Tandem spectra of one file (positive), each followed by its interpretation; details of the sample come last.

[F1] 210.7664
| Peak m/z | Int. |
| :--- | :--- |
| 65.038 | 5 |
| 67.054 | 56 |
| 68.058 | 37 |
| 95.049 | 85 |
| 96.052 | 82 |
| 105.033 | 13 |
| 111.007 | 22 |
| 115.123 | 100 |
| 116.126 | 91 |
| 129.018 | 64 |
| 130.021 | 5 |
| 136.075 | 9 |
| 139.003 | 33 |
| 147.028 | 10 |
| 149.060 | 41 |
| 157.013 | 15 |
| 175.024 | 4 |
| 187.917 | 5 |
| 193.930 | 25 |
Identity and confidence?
No confident formula. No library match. tR 122 s.

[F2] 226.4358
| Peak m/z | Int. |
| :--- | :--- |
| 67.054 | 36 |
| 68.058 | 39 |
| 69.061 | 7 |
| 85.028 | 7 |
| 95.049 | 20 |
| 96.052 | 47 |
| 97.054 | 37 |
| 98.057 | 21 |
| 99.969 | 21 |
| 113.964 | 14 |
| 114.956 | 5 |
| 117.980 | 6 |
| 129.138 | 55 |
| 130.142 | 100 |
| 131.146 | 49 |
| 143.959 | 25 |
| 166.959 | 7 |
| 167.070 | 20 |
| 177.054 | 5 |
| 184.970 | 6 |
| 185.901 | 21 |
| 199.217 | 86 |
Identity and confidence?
No confident formula. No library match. tR 122 s.

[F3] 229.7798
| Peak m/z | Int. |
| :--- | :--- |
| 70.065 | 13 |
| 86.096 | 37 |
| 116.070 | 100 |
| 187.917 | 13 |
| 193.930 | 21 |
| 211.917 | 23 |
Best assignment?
No confident formula. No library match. tR 123 s.

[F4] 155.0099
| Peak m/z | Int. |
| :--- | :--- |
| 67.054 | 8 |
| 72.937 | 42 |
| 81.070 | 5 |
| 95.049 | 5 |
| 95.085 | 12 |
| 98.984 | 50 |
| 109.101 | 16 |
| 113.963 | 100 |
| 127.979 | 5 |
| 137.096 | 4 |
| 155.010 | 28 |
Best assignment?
Ion formula C3H8O5P+; adduct and structure open. Some main peaks are unassigned, so the spectrum may be mixed. tR 125 s.

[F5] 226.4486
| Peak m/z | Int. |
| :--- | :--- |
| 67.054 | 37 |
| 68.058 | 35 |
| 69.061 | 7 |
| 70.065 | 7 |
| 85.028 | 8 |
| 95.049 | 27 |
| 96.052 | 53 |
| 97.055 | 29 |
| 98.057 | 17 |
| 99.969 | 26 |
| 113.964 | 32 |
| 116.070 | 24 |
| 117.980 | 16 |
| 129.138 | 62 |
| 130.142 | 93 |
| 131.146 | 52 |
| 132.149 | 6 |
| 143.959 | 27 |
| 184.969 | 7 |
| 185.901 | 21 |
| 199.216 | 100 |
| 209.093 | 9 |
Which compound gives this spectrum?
No confident formula. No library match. tR 125 s.

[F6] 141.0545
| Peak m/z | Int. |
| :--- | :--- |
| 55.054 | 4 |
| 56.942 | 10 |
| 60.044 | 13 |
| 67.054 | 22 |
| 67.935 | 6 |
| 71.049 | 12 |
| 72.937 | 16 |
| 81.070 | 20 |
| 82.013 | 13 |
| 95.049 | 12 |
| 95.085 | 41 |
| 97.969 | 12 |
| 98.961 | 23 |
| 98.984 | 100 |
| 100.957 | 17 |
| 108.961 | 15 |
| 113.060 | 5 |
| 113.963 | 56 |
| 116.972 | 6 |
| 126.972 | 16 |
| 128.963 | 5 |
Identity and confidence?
Likely formula C7H8O3 ([M+H]+, ion C7H9O3+). Some main peaks are unassigned, so the spectrum may be mixed. tR 126 s.

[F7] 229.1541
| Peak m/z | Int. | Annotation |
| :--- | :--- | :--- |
| 70.065 | 15 | C4H8N+ (loss of C7H13NO3) |
| 86.096 | 48 | C5H12N+ (loss of C6H9NO3) |
| 115.964 | 22 |  |
| 116.070 | 100 | C5H10NO2+ (loss of C6H11NO) |
| 170.913 | 13 |  |
| 187.916 | 13 |  |
| 188.879 | 17 |  |
| 193.930 | 19 |  |
| 211.917 | 11 |  |
What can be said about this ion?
Tentatively H-Ile-Pro-OH, CCC(C)C(N)C(=O)N1CCCC1C(=O)O or a related isomer (C11H20N2O3, [M+H]+). Likely class: Carboxylic acids and derivatives. tR 128 s.
Chance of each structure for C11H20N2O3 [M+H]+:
H-Ile-Pro-OH, CCC(C)C(N)C(=O)N1CCCC1C(=O)O, p=0.36
Leucylproline, CC(C)CC(N)C(=O)N1CCCC1C(=O)O, p=0.10
none of these, p=0.54

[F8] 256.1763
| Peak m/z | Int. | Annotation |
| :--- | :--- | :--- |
| 56.965 | 7 |  |
| 89.059 | 100 | C4H9O2+ (loss of C6H17NO4) |
| 105.034 | 6 | C7H5O+ (loss of C3H21NO5) |
| 128.951 | 6 |  |
| 133.086 | 50 | C6H13O3+ (loss of C4H13NO3) |
| 163.075 | 12 |  |
| 166.985 | 5 |  |
| 176.043 | 7 |  |
| 213.925 | 6 |  |
| 228.056 | 5 |  |
| 239.149 | 12 | C10H23O6+ (loss of NH3) |
Annotation?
[M+NH4]+ of C10H22O6; best candidate, uncertain: pentaethylene glycol, OCCOCCOCCOCCOCCO. Likely class: Organooxygen compounds. tR 135 s.
Chance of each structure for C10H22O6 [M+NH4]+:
pentaethylene glycol, OCCOCCOCCOCCOCCO, p=0.63
none of these, p=0.37

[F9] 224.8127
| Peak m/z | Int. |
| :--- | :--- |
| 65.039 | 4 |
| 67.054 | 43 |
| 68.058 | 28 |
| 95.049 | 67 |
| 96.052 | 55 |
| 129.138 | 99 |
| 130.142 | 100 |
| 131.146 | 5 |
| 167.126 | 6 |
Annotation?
No confident formula. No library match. tR 136 s.

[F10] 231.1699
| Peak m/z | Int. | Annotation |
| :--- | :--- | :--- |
| 55.934 | 5 |  |
| 69.070 | 10 | C5H9+ (loss of C6H14N2O3) |
| 86.096 | 100 | C5H12N+ (loss of C6H11NO3) |
| 96.961 | 30 |  |
| 113.963 | 8 |  |
| 114.971 | 5 |  |
| 117.934 | 10 |  |
| 117.959 | 37 |  |
| 118.086 | 15 | C5H12NO2+ (loss of C6H11NO) |
| 128.950 | 32 |  |
| 135.945 | 8 |  |
| 158.961 | 10 |  |
Annotation?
Likely formula C11H22N2O3 ([M+H]+, ion C11H23N2O3+). Likely class: Carboxylic acids and derivatives. tR 145 s.
Chance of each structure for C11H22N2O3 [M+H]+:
Leucylvaline, CC(C)CC(N)C(=O)NC(C(=O)O)C(C)C, p=0.10
none of these, p=0.90

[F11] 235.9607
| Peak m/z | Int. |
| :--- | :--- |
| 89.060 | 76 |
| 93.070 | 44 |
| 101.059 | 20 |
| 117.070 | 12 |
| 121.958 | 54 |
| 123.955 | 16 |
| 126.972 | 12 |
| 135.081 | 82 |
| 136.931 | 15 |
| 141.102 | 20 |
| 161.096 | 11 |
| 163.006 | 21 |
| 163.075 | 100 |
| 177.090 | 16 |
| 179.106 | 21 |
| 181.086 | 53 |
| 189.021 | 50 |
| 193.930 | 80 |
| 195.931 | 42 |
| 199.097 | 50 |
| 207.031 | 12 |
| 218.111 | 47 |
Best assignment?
No confident formula. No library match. tR 148 s.

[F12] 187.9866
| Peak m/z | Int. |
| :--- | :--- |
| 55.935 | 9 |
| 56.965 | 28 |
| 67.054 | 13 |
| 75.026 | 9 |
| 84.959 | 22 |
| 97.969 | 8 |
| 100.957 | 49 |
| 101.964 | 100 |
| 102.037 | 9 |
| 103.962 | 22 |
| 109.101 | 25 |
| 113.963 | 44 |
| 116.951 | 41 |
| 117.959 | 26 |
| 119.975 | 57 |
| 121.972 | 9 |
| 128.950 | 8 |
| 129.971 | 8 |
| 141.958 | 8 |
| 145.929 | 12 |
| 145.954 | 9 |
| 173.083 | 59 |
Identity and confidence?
Reads as inorganic or metal-containing ion. tR 158 s.

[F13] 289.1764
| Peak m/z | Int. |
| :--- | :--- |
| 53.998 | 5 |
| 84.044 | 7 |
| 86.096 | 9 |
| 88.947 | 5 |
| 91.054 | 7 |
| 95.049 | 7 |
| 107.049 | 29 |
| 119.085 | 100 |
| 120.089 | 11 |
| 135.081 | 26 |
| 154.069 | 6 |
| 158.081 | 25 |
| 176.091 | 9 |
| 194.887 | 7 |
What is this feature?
Small ions: 158.081 C7H12NO3+, 135.081 C9H11O+, 119.085 C9H11+, 107.049 C7H7O+, 95.049 C6H7O+, 91.054 C7H7+, 86.096 C5H12N+, 84.044 C4H6NO+. Formula candidates: C13H25N2O5+ (score 0.22, explains 86%). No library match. tR 178 s.

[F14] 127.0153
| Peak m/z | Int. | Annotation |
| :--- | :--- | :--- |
| 67.935 | 5 |  |
| 79.054 | 6 |  |
| 81.070 | 19 |  |
| 83.085 | 8 |  |
| 84.960 | 8 |  |
| 98.984 | 100 | H4O4P+ (loss of C2H4) |
| 109.065 | 5 |  |
| 109.101 | 7 |  |
Which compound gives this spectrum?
[M+H]+ of C2H7O4P; best candidate, uncertain: Ethyl dihydrogen phosphate, CCOP(=O)(O)O. Likely class: Organic phosphoric acids and derivatives. tR 181 s.
Chance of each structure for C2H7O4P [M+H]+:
Ethyl dihydrogen phosphate, CCOP(=O)(O)O, p=0.51
none of these, p=0.49

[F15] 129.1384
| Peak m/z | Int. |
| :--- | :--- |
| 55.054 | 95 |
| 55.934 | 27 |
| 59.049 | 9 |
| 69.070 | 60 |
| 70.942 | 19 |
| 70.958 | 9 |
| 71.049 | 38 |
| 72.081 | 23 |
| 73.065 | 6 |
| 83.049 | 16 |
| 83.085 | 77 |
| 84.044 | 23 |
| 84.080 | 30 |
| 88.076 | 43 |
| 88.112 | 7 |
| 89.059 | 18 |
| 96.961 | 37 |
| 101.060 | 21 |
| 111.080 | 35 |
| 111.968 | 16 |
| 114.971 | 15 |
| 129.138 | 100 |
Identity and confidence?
Likely formula C7H16N2 ([M+H]+, ion C7H17N2+). tR 182 s.

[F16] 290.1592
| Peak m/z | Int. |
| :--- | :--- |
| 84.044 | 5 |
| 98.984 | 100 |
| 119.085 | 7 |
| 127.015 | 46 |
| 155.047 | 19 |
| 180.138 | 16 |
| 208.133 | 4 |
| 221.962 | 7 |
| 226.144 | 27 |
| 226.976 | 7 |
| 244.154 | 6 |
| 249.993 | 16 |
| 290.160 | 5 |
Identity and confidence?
Mass differences fit CH2O2 + H2O to 226.144. Small ions: 84.044 C4H6NO+. No confident formula. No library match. tR 193 s.

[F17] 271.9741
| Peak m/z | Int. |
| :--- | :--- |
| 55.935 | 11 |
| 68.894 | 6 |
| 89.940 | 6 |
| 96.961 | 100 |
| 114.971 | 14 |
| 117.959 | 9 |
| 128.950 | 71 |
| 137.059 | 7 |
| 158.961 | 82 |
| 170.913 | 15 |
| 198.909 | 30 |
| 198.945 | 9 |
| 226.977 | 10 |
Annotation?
Reads as inorganic or metal-containing ion. tR 196 s.

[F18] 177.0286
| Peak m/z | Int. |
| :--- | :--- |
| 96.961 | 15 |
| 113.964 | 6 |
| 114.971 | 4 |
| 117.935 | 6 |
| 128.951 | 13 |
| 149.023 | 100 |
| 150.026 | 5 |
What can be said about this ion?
Formula candidates: C8H5N2O3+ (score 0.22, explains 22%). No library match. tR 197 s.

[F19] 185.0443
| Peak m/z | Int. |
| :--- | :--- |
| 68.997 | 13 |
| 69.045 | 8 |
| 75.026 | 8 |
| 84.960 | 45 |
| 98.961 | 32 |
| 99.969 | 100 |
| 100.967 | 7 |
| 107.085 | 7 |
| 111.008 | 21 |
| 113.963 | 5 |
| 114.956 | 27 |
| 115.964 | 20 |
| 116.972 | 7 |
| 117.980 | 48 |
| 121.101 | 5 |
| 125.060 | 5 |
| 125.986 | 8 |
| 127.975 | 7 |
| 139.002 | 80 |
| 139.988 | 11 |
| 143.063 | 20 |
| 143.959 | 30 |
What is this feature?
Likely formula C8H8O5 ([M+H]+, ion C8H9O5+). Some main peaks are unassigned, so the spectrum may be mixed. tR 201 s.

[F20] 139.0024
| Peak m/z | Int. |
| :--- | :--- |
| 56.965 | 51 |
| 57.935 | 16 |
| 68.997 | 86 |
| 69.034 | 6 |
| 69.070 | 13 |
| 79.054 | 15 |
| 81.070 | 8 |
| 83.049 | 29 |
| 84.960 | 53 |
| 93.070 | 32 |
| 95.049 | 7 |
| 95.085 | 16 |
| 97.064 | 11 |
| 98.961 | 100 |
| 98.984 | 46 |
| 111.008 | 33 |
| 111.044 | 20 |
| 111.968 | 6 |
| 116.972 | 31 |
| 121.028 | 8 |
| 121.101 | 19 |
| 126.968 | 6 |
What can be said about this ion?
Ion formula probably C6H3O4+. Some main peaks are unassigned, so the spectrum may be mixed. tR 210 s.

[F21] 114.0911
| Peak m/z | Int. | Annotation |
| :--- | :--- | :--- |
| 58.065 | 4 | C3H8N+ (loss of C3H4O) |
| 67.054 | 2 | C5H7+ (loss of CH5NO) |
| 68.049 | 1 | C4H6N+ (loss of C2H6O) |
| 69.070 | 10 | C5H9+ (loss of CH3NO) |
| 72.937 | 6 |  |
| 73.065 | 2 | C4H9O+ (loss of C2H3N) |
| 79.054 | 7 | C6H7+ (loss of H2O + NH3) |
| 96.081 | 5 | C6H10N+ (loss of H2O) |
| 97.065 | 5 | C6H9O+ (loss of NH3) |
| 98.096 | 2 |  |
| 114.091 | 100 | C6H12NO+ (precursor) |
What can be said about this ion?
Likely formula C6H11NO ([M+H]+, ion C6H12NO+). tR 215 s.
Chance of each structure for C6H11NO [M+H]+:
Caprolactam, OC1=NCCCCC1, p=0.29
oxepan-2-imine, N=C1CCCCCO1, p=0.05
none of these, p=0.66

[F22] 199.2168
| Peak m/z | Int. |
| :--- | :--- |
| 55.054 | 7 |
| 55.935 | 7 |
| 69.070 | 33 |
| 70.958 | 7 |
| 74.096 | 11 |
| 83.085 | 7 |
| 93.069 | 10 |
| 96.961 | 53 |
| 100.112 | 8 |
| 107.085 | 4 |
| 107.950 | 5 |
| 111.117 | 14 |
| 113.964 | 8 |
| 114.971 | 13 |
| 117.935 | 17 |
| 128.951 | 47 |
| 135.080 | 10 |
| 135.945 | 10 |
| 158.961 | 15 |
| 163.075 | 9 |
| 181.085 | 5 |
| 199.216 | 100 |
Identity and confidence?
Likely formula C12H26N2 ([M+H]+, ion C12H27N2+). tR 215 s.

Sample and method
Organisms in the study include: Aspergillaceae sp., Meruliaceae sp.
Mass spectrometer: Q Exactive Plus
Extract: ethanol swab extract
Material: surface swab of wetted wood coupon (microbial growth)
Method: reverse phase LC-MS/MS, Q Exactive Plus
Title: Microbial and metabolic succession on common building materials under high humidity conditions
Keywords: metabolomics, built environment, wood
MassIVE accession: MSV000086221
